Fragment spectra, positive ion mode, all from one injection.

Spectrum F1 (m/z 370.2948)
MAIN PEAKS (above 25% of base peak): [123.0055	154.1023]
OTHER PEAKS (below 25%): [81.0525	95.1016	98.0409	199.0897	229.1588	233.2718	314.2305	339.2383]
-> Ion formula probably C21H40NO4+. This scan alone may not settle the call. Some main peaks are unassigned, so the spectrum may be mixed. Elutes at 0.0 min.

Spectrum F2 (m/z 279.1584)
MAIN PEAKS (above 25% of base peak): [149.0231 [C8H5O3+]	220.9705]
OTHER PEAKS (below 25%): [92.9936	128.9535	130.9189	158.9033	187.0778	196.9270	198.8955	218.9343	220.8885]
-> C16H23O4+; most likely C16H22O4 as [M+H]+. No structure assigned. Likely class: Benzene and substituted derivatives. This scan alone may not settle the call. Estimated probability 0.71. Elutes at 0.3 min.
Candidates for C16H22O4 [M+H]+, with the chance of each: 0.22 Diisobutyl phthalate, CC(C)COC(=O)c1ccccc1C(=O)OCC(C)C; 0.03 Octyl hydrogen phthalate, CCCCCCCCOC(=O)c1ccccc1C(=O)O; 0.75 something else

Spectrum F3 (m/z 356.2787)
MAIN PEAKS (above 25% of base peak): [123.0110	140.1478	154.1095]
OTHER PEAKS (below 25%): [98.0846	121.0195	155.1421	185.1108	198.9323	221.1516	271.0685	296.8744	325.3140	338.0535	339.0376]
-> Ion formula probably C20H38NO4+. This scan alone may not settle the call. Some main peaks are unassigned, so the spectrum may be mixed. Elutes at 0.7 min.

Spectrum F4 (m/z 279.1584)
MAIN PEAKS (above 25% of base peak): [149.0230 [C8H5O3+]	220.9702]
OTHER PEAKS (below 25%): [90.9142	104.9912	158.9035	182.0245	186.8767	196.9263	218.9347	220.8884	234.9159	252.9274]
-> Ion formula probably C16H23O4+. This scan alone may not settle the call. Estimated probability 0.82. Elutes at 0.7 min.
Candidates for C16H22O4 [M+H]+, with the chance of each: 0.20 Dibutyl phthalate, CCCCOC(=O)c1ccccc1C(=O)OCCCC; 0.06 Diisobutyl phthalate, CC(C)COC(=O)c1ccccc1C(=O)OCC(C)C; 0.04 Octyl hydrogen phthalate, CCCCCCCCOC(=O)c1ccccc1C(=O)O; 0.70 something else

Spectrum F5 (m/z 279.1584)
MAIN PEAKS (above 25% of base peak): [149.0231 [C8H5O3+]	220.9708]
OTHER PEAKS (below 25%): [123.8569	140.8719	158.9033	193.9565	196.9256	205.1388	238.8661	275.0910]
-> C16H23O4+; most likely C16H22O4 as [M+H]+. No structure assigned. Likely class: Benzene and substituted derivatives. This scan alone may not settle the call. Estimated probability 0.85. Elutes at 0.9 min.
Candidates for C16H22O4 [M+H]+, with the chance of each: 0.30 Dibutyl phthalate, CCCCOC(=O)c1ccccc1C(=O)OCCCC; 0.07 Diisobutyl phthalate, CC(C)COC(=O)c1ccccc1C(=O)OCC(C)C; 0.04 MEHP, CCCCC(CC)COC(=O)c1ccccc1C(=O)O; 0.04 Octyl hydrogen phthalate, CCCCCCCCOC(=O)c1ccccc1C(=O)O; 0.55 something else

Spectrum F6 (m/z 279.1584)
MAIN PEAKS (above 25% of base peak): [149.0230 [C8H5O3+]	220.9698]
OTHER PEAKS (below 25%): [140.0650	158.9025	162.0222	196.9266	218.9348	220.8873]
-> C16H23O4+; most likely C16H22O4 as [M+H]+. No structure assigned. Likely class: Benzene and substituted derivatives. Estimated probability 0.94. Elutes at 1.1 min.
Candidates for C16H22O4 [M+H]+, with the chance of each: 0.30 Dibutyl phthalate, CCCCOC(=O)c1ccccc1C(=O)OCCCC; 0.11 Diisobutyl phthalate, CC(C)COC(=O)c1ccccc1C(=O)OCC(C)C; 0.08 MEHP, CCCCC(CC)COC(=O)c1ccccc1C(=O)O; 0.05 Octyl hydrogen phthalate, CCCCCCCCOC(=O)c1ccccc1C(=O)O; 0.46 something else

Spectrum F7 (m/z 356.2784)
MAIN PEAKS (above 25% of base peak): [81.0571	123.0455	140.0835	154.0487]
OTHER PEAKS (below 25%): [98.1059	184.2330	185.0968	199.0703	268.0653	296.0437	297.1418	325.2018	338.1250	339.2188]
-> Ion formula probably C20H38NO4+. This scan alone may not settle the call. Elutes at 1.3 min.

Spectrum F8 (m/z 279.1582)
MAIN PEAKS (above 25% of base peak): [149.0230 [C8H5O3+]	220.9705]
OTHER PEAKS (below 25%): [91.0593	131.0617	142.9169	158.9027	162.9281	196.9256	218.9330	220.8879	223.7462	236.2054	253.0205]
-> C16H23O4+; most likely C16H22O4 as [M+H]+. No structure assigned. Likely class: Benzene and substituted derivatives. This scan alone may not settle the call. Estimated probability 0.77. Elutes at 1.5 min.
Candidates for C16H22O4 [M+H]+, with the chance of each: 0.22 Octyl hydrogen phthalate, CCCCCCCCOC(=O)c1ccccc1C(=O)O; 0.06 Dibutyl phthalate, CCCCOC(=O)c1ccccc1C(=O)OCCCC; 0.06 Diisobutyl phthalate, CC(C)COC(=O)c1ccccc1C(=O)OCC(C)C; 0.66 something else

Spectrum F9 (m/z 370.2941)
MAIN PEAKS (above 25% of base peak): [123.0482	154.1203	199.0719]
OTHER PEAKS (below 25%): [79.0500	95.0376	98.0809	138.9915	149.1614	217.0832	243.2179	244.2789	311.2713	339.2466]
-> Ion formula probably C21H40NO4+. This scan alone may not settle the call. Some main peaks are unassigned, so the spectrum may be mixed. Elutes at 1.6 min.

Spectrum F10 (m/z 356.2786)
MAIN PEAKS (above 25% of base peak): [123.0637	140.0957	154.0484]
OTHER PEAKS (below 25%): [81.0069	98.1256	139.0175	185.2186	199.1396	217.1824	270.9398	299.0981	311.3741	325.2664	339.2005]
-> Ion formula probably C20H38NO4+. This scan alone may not settle the call. Some main peaks are unassigned, so the spectrum may be mixed. Elutes at 1.7 min.

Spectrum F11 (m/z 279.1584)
MAIN PEAKS (above 25% of base peak): [149.0231 [C8H5O3+]	220.9707]
OTHER PEAKS (below 25%): [103.0876	119.0180	123.9589	196.9265	218.1372	220.8879	260.8506]
-> C16H23O4+; most likely C16H22O4 as [M+H]+. No structure assigned. Likely class: Benzene and substituted derivatives. Estimated probability 0.94. Elutes at 1.9 min.
Candidates for C16H22O4 [M+H]+, with the chance of each: 0.30 Dibutyl phthalate, CCCCOC(=O)c1ccccc1C(=O)OCCCC; 0.11 Diisobutyl phthalate, CC(C)COC(=O)c1ccccc1C(=O)OCC(C)C; 0.08 MEHP, CCCCC(CC)COC(=O)c1ccccc1C(=O)O; 0.05 Octyl hydrogen phthalate, CCCCCCCCOC(=O)c1ccccc1C(=O)O; 0.46 something else

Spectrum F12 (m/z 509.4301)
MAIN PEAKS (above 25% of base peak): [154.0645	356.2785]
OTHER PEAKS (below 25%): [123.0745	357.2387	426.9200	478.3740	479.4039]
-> Candidate ion formulas, none certain: C30H57N2O4+ (62% of fragment height). If right, neutral C30H56N2O4, [M+H]+. If C30H57N2O4+: peaks explained: 356.2785 C20H38NO4+, 154.0645 C11H8N+. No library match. Elutes at 2.0 min.

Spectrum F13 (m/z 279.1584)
MAIN PEAKS (above 25% of base peak): [149.0230 [C8H5O3+]]
OTHER PEAKS (below 25%): [128.8538	169.1917	183.2139	196.9269	203.9586	212.9903	220.9100	220.9702	247.0662	261.2191]
-> C16H23O4+; most likely C16H22O4 as [M+H]+. No structure assigned. Likely class: Benzene and substituted derivatives. Estimated probability 0.94. Elutes at 2.1 min.
Candidates for C16H22O4 [M+H]+, with the chance of each: 0.30 Dibutyl phthalate, CCCCOC(=O)c1ccccc1C(=O)OCCCC; 0.11 Diisobutyl phthalate, CC(C)COC(=O)c1ccccc1C(=O)OCC(C)C; 0.08 MEHP, CCCCC(CC)COC(=O)c1ccccc1C(=O)O; 0.05 Octyl hydrogen phthalate, CCCCCCCCOC(=O)c1ccccc1C(=O)O; 0.46 something else

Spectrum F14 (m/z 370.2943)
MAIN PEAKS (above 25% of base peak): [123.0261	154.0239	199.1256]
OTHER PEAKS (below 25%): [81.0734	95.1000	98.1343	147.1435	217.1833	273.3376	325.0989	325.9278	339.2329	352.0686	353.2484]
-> Ion formula probably C21H40NO4+. This scan alone may not settle the call. Some main peaks are unassigned, so the spectrum may be mixed. Elutes at 2.3 min.

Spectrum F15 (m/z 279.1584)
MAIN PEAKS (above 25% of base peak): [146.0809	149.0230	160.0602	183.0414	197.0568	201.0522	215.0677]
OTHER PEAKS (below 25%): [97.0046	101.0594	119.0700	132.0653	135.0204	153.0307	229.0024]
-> Ion formula probably C16H23O4+. This scan alone may not settle the call. Some main peaks are unassigned, so the spectrum may be mixed. Elutes at 2.3 min.

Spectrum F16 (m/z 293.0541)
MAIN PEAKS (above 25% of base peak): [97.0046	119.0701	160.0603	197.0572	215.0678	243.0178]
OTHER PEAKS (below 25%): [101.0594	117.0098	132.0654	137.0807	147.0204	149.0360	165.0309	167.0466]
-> Reads as inorganic or metal-containing ion. This scan alone may not settle the call. Estimated probability 0.78. Elutes at 2.4 min.

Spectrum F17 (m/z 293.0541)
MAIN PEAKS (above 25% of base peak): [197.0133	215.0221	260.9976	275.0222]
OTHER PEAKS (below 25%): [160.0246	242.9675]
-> Reads as inorganic or metal-containing ion. This scan alone may not settle the call. Estimated probability 0.78. Elutes at 2.4 min.

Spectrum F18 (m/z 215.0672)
MAIN PEAKS (above 25% of base peak): [97.0045 [CH6O3P+]	119.0700 [C5H11O3+]]
OTHER PEAKS (below 25%): [101.0594 [C5H9O2+]	137.0807	165.0310 [C5H10O4P+]	215.0687 [C6H16O6P+ precursor]]
-> Ion formula probably C6H16O6P+. Likely class: Organic phosphonic acids and derivatives. Estimated probability 0.68. Elutes at 2.4 min.

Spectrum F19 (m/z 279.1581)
MAIN PEAKS (above 25% of base peak): [149.0231 [C8H5O3+]]
OTHER PEAKS (below 25%): [97.0045	101.0592	119.0702 [C5H11O3+]	120.0806	132.0644	153.0298	166.0633	183.0414	197.0567	201.0522	215.0674	229.0024	236.1484]
-> C16H23O4+; most likely C16H22O4 as [M+H]+. No structure assigned. Likely class: Benzene and substituted derivatives. Estimated probability 0.79. Elutes at 2.5 min.
Candidates for C16H22O4 [M+H]+, with the chance of each: 0.14 Dibutyl phthalate, CCCCOC(=O)c1ccccc1C(=O)OCCCC; 0.86 something else

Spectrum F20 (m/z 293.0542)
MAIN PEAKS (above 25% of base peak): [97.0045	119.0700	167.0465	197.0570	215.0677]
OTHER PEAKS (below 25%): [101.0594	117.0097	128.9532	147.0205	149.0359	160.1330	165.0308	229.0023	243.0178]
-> Reads as inorganic or metal-containing ion. This scan alone may not settle the call. Estimated probability 0.78. Elutes at 2.6 min.

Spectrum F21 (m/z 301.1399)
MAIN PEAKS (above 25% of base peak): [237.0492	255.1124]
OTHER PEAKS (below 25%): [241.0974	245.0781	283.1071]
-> Composition C16H22NaO4+; not identified further. This ion alone may not settle the call. Elutes at 2.6 min.

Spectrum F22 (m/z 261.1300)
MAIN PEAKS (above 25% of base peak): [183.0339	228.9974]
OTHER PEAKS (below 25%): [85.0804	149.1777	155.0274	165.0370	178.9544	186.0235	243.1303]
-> Ion formula probably C10H22NaO6+. This ion alone may not settle the call. Some main peaks are unassigned, so the spectrum may be mixed. Elutes at 2.8 min.

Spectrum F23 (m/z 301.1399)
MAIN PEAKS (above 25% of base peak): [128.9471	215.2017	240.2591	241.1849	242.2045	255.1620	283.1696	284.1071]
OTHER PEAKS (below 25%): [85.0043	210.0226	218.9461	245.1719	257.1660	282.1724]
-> Ion formula probably C16H22NaO4+. This scan alone may not settle the call. Some main peaks are unassigned, so the spectrum may be mixed. Elutes at 2.9 min.

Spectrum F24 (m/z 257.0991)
MAIN PEAKS (above 25% of base peak): [257.0990 [C16H17OS+ precursor]]
OTHER PEAKS (below 25%): [123.1167	124.1198	131.0489 [C9H7O+]	131.0851 [C10H11+]	142.1588	143.1426	159.0801 [C11H11O+]	240.1951]
-> Ion formula probably C16H17OS+. Estimated probability 0.65. Elutes at 2.9 min.

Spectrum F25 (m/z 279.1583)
MAIN PEAKS (above 25% of base peak): [149.0230 [C8H5O3+]]
OTHER PEAKS (below 25%): [92.1062	95.0848 [C7H11+]	109.1006 [C8H13+]	121.1011 [C9H13+]	162.9295	196.9273	220.9701	261.2170	264.7585]
-> C16H23O4+; most likely C16H22O4 as [M+H]+. No structure assigned. Likely class: Benzene and substituted derivatives. Estimated probability 0.94. Elutes at 3.0 min.
Candidates for C16H22O4 [M+H]+, with the chance of each: 0.30 Dibutyl phthalate, CCCCOC(=O)c1ccccc1C(=O)OCCCC; 0.11 Diisobutyl phthalate, CC(C)COC(=O)c1ccccc1C(=O)OCC(C)C; 0.08 MEHP, CCCCC(CC)COC(=O)c1ccccc1C(=O)O; 0.05 Octyl hydrogen phthalate, CCCCCCCCOC(=O)c1ccccc1C(=O)O; 0.46 something else

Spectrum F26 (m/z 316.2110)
MAIN PEAKS (above 25% of base peak): [216.1228 [C10H18NO4+]	316.2112 [C16H30NO5+ precursor]]
OTHER PEAKS (below 25%): [102.0910 [C5H12NO+]	123.1167 [C9H15+]	159.0650 [C7H11O4+]	176.0916 [C7H14NO4+]	184.1694	256.1621	260.1489 [C12H22NO5+]]
-> [M+H]+ of C16H29NO5; best candidate, uncertain: COC(=O)CCC(=O)OCCN1C(C)(C)CC(O)CC1(C)C. Estimated probability 0.64. Elutes at 3.1 min.
Candidates for C16H29NO5 [M+H]+, with the chance of each: 0.64 COC(=O)CCC(=O)OCCN1C(C)(C)CC(O)CC1(C)C; 0.06 C=C(CC(=O)OC)OOCCN1C(C)(C)CC(O)CC1(C)C; 0.03 COC(=O)CCC(=O)OCCN1C(C)(C)CCC(O)C1(C)C; 0.27 something else

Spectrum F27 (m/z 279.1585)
MAIN PEAKS (above 25% of base peak): [149.0231 [C8H5O3+]]
OTHER PEAKS (below 25%): [95.0852 [C7H11+]	109.1010 [C8H13+]	123.1166 [C9H15+]	135.1165	137.1328 [C10H17+]	149.1319 [C11H17+]	151.1481	196.9260	201.0491	220.9705	243.2111	261.2216	262.2243]
-> C16H23O4+; most likely C16H22O4 as [M+H]+. No structure assigned. Likely class: Benzene and substituted derivatives. Estimated probability 0.91. Elutes at 3.2 min.
Candidates for C16H22O4 [M+H]+, with the chance of each: 0.30 Dibutyl phthalate, CCCCOC(=O)c1ccccc1C(=O)OCCCC; 0.11 Diisobutyl phthalate, CC(C)COC(=O)c1ccccc1C(=O)OCC(C)C; 0.08 MEHP, CCCCC(CC)COC(=O)c1ccccc1C(=O)O; 0.05 Octyl hydrogen phthalate, CCCCCCCCOC(=O)c1ccccc1C(=O)O; 0.46 something else

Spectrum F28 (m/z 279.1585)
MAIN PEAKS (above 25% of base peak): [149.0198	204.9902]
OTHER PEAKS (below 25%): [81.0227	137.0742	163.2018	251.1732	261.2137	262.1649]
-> Composition C16H23O4+; not identified further. This scan alone may not settle the call. Some main peaks are unassigned, so the spectrum may be mixed. Elutes at 3.2 min.

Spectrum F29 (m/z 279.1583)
MAIN PEAKS (above 25% of base peak): [149.0230 [C8H5O3+]]
OTHER PEAKS (below 25%): [95.0850 [C7H11+]	96.0804	109.1009 [C8H13+]	121.1006 [C9H13+]	123.1172 [C9H15+]	133.1011 [C10H13+]	135.1167 [C10H15+]	137.1322 [C10H17+]	165.9781	220.9706	243.2090	261.2206	262.2237]
-> C16H23O4+; most likely C16H22O4 as [M+H]+. No structure assigned. Likely class: Benzene and substituted derivatives. Estimated probability 0.72. Elutes at 3.3 min.

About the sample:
Organism or sample type: Homo sapiens
Acquired on: LTQ Velos ETD
Material: blood plasma
Method: LC-MS/MS lipidomics, positive mode
Clinical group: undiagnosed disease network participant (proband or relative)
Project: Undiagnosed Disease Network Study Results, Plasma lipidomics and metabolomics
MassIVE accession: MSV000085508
